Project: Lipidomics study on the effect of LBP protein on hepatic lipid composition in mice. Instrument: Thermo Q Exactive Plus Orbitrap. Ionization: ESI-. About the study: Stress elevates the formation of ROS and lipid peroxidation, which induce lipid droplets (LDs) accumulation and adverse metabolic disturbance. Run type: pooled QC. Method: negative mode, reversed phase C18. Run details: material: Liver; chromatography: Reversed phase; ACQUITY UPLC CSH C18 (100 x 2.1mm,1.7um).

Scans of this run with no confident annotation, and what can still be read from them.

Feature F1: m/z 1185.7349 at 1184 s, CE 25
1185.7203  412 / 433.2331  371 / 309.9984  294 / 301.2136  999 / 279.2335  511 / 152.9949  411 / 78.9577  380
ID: Best ion formula, uncertain: C63H111O16P2-. This scan alone may not settle the call.

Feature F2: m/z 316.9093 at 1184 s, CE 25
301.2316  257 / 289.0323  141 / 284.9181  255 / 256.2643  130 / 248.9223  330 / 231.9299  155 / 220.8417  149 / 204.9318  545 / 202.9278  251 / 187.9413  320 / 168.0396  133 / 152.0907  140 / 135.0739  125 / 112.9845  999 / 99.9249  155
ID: Reads as inorganic or metal-containing ion. Confidence 0.80.

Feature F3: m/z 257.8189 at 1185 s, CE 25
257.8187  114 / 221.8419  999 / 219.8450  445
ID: Reads as inorganic or metal-containing ion. Confidence 0.80.

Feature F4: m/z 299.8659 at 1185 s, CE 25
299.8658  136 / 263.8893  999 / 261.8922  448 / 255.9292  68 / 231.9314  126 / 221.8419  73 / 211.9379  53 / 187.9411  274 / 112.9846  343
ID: Reads as inorganic or metal-containing ion. Confidence 0.80.

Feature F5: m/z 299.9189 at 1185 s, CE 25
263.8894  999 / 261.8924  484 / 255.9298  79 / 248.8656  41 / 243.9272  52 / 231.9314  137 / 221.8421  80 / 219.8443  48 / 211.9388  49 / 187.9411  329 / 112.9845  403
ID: Reads as inorganic or metal-containing ion. Confidence 0.80. The spectrum may be mixed.

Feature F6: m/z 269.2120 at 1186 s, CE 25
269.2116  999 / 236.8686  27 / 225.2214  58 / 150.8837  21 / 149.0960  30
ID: Best ion formula, uncertain: C16H29O3-.

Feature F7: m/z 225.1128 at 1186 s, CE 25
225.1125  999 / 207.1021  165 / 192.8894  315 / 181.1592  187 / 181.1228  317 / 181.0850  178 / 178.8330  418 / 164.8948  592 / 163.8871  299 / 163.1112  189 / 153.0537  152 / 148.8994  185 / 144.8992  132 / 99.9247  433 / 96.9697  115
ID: Mass differences fit CO2 to 181.1228. The spectrum may be mixed.

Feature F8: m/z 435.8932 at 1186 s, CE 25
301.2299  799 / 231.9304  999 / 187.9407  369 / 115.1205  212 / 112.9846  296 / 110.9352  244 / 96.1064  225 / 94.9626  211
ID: Reads as inorganic or metal-containing ion. Confidence 0.65.

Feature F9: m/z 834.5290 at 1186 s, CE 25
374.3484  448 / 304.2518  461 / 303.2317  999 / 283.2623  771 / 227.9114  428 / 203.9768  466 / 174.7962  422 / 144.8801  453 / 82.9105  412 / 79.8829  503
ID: Best ion formula, uncertain: C46H77NO10P-.

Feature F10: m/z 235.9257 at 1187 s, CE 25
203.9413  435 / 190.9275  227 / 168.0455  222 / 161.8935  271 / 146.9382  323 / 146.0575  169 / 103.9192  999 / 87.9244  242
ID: Reads as inorganic or metal-containing ion. Confidence 0.80. The spectrum may be mixed.

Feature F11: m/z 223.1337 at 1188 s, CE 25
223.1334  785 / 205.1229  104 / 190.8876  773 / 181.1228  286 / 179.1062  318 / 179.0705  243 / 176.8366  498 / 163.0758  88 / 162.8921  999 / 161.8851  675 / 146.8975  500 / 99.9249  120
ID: Unassigned. The spectrum may be mixed.

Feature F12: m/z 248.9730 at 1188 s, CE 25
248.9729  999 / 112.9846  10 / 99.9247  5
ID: Reads as inorganic or metal-containing ion. This scan alone may not settle the call. Confidence 0.78.

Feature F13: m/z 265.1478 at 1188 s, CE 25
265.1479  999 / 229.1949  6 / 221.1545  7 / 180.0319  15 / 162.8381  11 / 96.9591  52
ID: Best ion formula, uncertain: C12H25O4S-. Confidence 0.51.
Assigned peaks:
  265.1479: precursor
  96.9591: HO4S-
Candidates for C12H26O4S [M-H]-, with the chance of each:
  Dodecyl sulfate, CCCCCCCCCCCCOS(=O)(=O)O 0.30
  not listed 0.70

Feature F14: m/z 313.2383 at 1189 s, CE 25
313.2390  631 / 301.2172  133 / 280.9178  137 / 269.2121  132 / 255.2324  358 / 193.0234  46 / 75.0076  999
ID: Ion C18H33O4-, likely [M-H]- of C18H34O4; structure open.

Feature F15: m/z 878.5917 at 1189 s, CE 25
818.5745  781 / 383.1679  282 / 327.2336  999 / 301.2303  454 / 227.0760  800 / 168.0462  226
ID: Probably PC 40:6, C48H84NO8P, as [M+HCOO]-. Confidence 0.76.
Assigned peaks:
  383.1679: C29H21N-•
  327.2336: C22H31O2-
  168.0462: C11H6NO-

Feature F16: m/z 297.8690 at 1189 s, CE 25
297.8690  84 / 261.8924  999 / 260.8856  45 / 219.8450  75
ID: Reads as inorganic or metal-containing ion. Confidence 0.80.

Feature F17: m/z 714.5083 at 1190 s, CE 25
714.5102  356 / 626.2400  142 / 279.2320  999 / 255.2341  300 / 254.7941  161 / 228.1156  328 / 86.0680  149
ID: Probably PE 34:2, C39H74NO8P, as [M-H]-. Confidence 0.80.
Assigned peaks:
  714.5102: precursor
  279.2320: C18H31O2-

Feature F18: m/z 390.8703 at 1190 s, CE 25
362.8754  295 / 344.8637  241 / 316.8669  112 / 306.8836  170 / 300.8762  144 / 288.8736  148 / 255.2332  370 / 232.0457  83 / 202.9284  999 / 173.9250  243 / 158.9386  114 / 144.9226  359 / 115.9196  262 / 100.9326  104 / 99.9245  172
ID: Reads as inorganic or metal-containing ion. Confidence 0.80.

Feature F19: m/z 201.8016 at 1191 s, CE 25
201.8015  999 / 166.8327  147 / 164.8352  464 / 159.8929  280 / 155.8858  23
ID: Reads as inorganic or metal-containing ion. Confidence 0.80.
